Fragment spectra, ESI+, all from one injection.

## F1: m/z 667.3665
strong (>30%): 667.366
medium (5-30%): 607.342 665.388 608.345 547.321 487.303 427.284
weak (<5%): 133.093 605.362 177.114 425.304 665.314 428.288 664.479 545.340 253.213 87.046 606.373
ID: Mass differences fit C2H4O2 to 607.342, C6H12O6 to 487.303. RT = 6.6 min

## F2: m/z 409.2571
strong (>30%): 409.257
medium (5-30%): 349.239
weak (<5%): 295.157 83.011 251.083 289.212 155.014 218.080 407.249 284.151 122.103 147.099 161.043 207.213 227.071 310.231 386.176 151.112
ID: Best ion formula, uncertain: C21H38NaO6+. This scan alone may not settle the call. RT = 6.7 min

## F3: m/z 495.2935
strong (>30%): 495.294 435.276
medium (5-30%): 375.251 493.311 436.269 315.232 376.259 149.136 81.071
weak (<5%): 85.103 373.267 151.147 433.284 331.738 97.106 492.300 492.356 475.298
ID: Best ion formula, uncertain: C25H44NaO8+. This scan alone may not settle the call. RT = 6.7 min

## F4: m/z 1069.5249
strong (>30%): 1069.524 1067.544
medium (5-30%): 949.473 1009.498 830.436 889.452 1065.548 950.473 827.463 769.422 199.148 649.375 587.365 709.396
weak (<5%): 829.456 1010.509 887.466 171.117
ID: Best ion formula, uncertain: C51H82NaO22+. This scan alone may not settle the call. RT = 6.7 min.
Annotated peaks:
  171.117 = C13H15+
  199.148 = C15H19+
  887.466 = C44H71O18+
  889.452 = C45H70NaO16+
  1069.524 = precursor

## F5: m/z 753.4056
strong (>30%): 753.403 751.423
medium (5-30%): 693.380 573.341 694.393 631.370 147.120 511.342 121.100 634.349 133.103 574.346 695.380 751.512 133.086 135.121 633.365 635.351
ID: Mass differences fit C2H4O2 to 693.380, C6H12O6 to 573.341. RT = 6.7 min

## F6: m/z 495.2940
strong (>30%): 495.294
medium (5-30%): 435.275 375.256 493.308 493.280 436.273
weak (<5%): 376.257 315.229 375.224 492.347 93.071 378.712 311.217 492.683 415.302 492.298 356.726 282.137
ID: Best ion formula, uncertain: C25H44NaO8+. This scan alone may not settle the call. RT = 6.7 min

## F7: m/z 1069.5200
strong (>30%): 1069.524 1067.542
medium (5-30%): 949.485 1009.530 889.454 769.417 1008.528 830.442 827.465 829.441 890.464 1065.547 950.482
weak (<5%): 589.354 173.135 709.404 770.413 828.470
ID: Best ion formula, uncertain: C51H82NaO22+. This scan alone may not settle the call. RT = 6.7 min

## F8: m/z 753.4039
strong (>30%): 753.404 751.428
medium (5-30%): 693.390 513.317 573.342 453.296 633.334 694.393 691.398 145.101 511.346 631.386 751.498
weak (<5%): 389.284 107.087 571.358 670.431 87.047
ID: Mass differences fit C6H12O6 to 573.342. Small ions: 145.101 C11H13+. RT = 6.7 min

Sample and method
Sample origin: Homo sapiens
Instrument: maXis impact HD
Sample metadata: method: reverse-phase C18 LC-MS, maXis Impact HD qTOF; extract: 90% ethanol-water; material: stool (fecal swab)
Project: American Gut Phase 1 - Metabolomics
